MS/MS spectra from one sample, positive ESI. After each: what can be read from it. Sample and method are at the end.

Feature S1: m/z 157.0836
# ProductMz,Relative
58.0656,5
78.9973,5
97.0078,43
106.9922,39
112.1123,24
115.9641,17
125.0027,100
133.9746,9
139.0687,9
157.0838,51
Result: Best ion formula, uncertain: C6H14NaO3+. This spectrum alone may not be enough to confirm it. Much of the strong signal is not assigned to this ion. RT 0.3 min.

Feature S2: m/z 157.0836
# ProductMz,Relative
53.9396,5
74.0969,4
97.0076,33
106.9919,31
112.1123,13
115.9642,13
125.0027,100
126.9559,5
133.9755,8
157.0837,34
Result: Best ion formula, uncertain: C6H14NaO3+. This spectrum alone may not be enough to confirm it. Much of the strong signal is not assigned to this ion. RT 2.0 min.

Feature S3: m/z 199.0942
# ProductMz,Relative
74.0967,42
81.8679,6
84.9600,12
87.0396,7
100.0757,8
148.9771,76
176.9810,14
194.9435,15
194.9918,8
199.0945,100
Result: Formula: undetermined. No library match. RT 2.5 min.

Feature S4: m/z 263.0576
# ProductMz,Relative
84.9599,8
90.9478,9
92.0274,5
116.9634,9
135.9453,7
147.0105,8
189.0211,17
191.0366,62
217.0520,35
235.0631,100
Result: Reads as iron adduct ion (FeC9H19O5+). (p = 0.51). RT 2.8 min.

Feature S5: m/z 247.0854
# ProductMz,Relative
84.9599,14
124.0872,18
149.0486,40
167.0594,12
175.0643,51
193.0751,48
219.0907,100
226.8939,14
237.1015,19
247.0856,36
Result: Reads as calcium adduct ion (CaC9H19O5+). (p = 0.56). RT 3.2 min.

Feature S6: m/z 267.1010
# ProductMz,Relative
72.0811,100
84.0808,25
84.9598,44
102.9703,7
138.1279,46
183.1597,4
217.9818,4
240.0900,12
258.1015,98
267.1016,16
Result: Precursor loses HCN to 240.0900. Formula: undetermined. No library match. RT 3.4 min.

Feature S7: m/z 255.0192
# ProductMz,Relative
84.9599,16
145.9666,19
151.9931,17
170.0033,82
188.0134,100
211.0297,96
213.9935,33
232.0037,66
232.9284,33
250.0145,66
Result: Precursor loses CO2 to 211.0297. Formula: undetermined. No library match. RT 3.8 min.

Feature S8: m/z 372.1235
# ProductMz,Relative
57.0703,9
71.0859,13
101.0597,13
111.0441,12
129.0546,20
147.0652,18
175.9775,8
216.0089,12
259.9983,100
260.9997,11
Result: Formula: undetermined. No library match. RT 4.3 min.

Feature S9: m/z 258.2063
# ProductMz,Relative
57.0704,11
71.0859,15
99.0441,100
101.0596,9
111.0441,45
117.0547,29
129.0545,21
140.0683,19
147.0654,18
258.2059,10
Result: Best ion formula, uncertain: C14H28NO3+. (p = 0.80). RT 4.3 min.
Peaks:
57.0704 = C4H9+
71.0859 = C5H11+
99.0441 = C5H7O2+
101.0596 = C5H9O2+
111.0441 = C6H7O2+
117.0547 = C5H9O3+
129.0545 = C6H9O3+
258.2059 = C14H28NO3+ precursor

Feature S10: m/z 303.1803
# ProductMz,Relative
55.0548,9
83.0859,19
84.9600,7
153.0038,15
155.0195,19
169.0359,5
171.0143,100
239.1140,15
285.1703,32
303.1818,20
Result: Precursor loses H2O to 285.1703. Formula: undetermined. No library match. RT 5.7 min.

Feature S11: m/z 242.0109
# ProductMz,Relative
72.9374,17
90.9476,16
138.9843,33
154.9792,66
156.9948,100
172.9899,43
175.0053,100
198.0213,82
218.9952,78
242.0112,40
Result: Reads as iron adduct ion (FeC8H12NO4+). (p = 0.91). RT 5.9 min.

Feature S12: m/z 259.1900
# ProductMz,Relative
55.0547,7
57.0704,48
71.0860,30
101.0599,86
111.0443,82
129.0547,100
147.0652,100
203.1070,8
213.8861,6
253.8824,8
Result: Likely Mono(2-ethylhexyl) adipate, CCCCC(CC)COC(=O)CCCCC(=O)O or a close isomer (C14H26O4, [M+H]+). Class: Fatty Acyls. (p = 0.83). RT 5.9 min.
Possible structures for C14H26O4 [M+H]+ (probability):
Mono(2-ethylhexyl) adipate, CCCCC(CC)COC(=O)CCCCC(=O)O: 0.40
Diisobutyl adipate, CC(C)COC(=O)CCCCC(=O)OCC(C)C: 0.04
other: 0.56
Peaks:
55.0547 = C4H7+
57.0704 = C4H9+
71.0860 = C5H11+
101.0599 = C5H9O2+
111.0443 = C6H7O2+
129.0547 = C6H9O3+
147.0652 = C6H11O4+

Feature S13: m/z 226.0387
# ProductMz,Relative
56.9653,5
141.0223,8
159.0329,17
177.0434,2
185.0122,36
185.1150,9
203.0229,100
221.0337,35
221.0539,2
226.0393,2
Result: Reads as calcium adduct ion (CaC8H12NO4+). (p = 0.88). RT 6.0 min.

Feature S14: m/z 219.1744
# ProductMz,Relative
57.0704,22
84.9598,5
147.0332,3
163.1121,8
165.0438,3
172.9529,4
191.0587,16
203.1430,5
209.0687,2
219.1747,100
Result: Ion formula C15H23O+; adduct and structure open. A better scan would help confirm this. RT 6.6 min.

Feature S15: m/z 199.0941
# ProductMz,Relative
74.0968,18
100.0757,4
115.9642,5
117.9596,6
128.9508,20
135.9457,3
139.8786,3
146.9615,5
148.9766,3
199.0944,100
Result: Formula: undetermined. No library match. RT 7.0 min.

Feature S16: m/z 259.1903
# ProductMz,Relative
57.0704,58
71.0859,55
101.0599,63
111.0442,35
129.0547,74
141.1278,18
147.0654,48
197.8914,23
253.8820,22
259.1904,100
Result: Likely Mono(2-ethylhexyl) adipate, CCCCC(CC)COC(=O)CCCCC(=O)O or a close isomer (C14H26O4, [M+H]+). (p = 0.80). RT 7.2 min.
Possible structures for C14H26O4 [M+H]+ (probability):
Mono(2-ethylhexyl) adipate, CCCCC(CC)COC(=O)CCCCC(=O)O: 0.39
Diisobutyl adipate, CC(C)COC(=O)CCCCC(=O)OCC(C)C: 0.04
other: 0.57
Peaks:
57.0704 = C4H9+
71.0859 = C5H11+
101.0599 = C5H9O2+
111.0442 = C6H7O2+
129.0547 = C6H9O3+
141.1278 = C9H17O+
147.0654 = C6H11O4+
259.1904 = C14H27O4+ precursor

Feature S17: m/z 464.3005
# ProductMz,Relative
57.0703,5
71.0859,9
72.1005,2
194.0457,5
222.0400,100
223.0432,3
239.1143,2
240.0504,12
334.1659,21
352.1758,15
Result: Formula candidates: C26H42NO6+ (score 0.88, explains 79%). Assuming C26H42NO6+: main product ions: 352.1758 C18H26NO6+, 334.1659 C18H24NO5+, 240.0504 C10H10NO6+, 222.0400 C10H8NO5+, 194.0457 C9H8NO4+, 71.0859 C5H11+, 57.0703 C4H9+. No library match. RT 8.2 min.

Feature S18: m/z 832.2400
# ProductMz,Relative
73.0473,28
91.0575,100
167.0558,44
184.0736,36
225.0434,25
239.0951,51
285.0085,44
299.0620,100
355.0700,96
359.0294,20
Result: Likely siloxane background ion. (p = 0.95). RT 8.5 min.

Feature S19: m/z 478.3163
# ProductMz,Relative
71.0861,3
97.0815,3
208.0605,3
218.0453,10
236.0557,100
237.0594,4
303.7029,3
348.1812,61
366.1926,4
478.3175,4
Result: Best ion formula, uncertain: C27H44NO6+. (p = 0.71). RT 8.8 min.
Possible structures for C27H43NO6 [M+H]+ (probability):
CCCCCCCCCCOC(=O)c1cccc(N(C)C(=O)COCCCC)c1C(=O)OCC: 0.11
other: 0.89
Peaks:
218.0453 = C11H8NO4+
236.0557 = C11H10NO5+
348.1812 = C19H26NO5+
478.3175 = C27H44NO6+ precursor

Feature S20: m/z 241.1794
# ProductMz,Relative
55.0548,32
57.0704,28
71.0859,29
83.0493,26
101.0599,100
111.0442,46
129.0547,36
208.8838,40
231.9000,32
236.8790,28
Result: Best ion formula, uncertain: C14H25O3+. Another ion of the same compound would help confirm this. (p = 0.84). RT 9.0 min.
Peaks:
55.0548 = C4H7+
57.0704 = C4H9+
71.0859 = C5H11+
83.0493 = C5H7O+
101.0599 = C5H9O2+
111.0442 = C6H7O2+
129.0547 = C6H9O3+

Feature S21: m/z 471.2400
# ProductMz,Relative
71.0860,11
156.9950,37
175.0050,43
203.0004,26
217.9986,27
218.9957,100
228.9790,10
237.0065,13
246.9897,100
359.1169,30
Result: Formula: undetermined. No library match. RT 9.0 min.

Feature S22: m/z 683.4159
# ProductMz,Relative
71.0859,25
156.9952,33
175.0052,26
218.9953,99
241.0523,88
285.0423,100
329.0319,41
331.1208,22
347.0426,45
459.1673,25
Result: Formula: undetermined. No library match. RT 9.0 min.

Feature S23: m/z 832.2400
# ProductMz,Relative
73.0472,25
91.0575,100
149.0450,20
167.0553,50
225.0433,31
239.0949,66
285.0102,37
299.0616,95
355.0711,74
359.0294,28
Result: Likely siloxane background ion. (p = 0.95). RT 9.0 min.

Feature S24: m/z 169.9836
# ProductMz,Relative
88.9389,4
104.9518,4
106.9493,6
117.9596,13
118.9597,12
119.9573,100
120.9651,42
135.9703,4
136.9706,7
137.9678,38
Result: Likely inorganic or metal-containing ion. (p = 0.80). RT 9.1 min.

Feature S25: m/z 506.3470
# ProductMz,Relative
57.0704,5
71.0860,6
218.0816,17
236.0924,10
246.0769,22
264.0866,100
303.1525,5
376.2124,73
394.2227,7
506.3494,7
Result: Best ion formula, uncertain: C29H48NO6+. (p = 0.65). RT 9.1 min.
Peaks:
57.0704 = C4H9+
71.0860 = C5H11+
218.0816 = C12H12NO3+
236.0924 = C12H14NO4+
246.0769 = C13H12NO4+
264.0866 = C13H14NO5+
376.2124 = C21H30NO5+
394.2227 = C21H32NO6+
506.3494 = C29H48NO6+ precursor

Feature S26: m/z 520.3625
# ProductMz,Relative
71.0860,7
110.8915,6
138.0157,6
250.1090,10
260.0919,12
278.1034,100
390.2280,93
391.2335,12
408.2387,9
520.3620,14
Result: Formula candidates: C30H50NO6+ (score 0.46, explains 74%). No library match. RT 9.3 min.

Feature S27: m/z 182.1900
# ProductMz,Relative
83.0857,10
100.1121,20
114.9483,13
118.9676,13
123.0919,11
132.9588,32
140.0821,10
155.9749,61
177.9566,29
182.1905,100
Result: Best ion formula, uncertain: C12H24N+. Much of the strong signal is not assigned to this ion. RT 11.8 min.

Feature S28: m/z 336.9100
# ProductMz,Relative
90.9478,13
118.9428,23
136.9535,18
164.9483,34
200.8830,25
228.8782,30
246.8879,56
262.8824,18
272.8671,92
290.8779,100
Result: Likely inorganic or metal-containing ion. (p = 0.80). RT 11.8 min.

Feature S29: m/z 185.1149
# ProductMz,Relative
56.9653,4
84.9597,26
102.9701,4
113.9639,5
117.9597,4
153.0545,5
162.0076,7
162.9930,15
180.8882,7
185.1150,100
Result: Formula: undetermined. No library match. RT 12.2 min.

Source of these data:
Mass spectrometer: Q Exactive
Sample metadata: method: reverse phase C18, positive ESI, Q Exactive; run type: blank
Data set: ABX 3D Mouse Plates 1-16
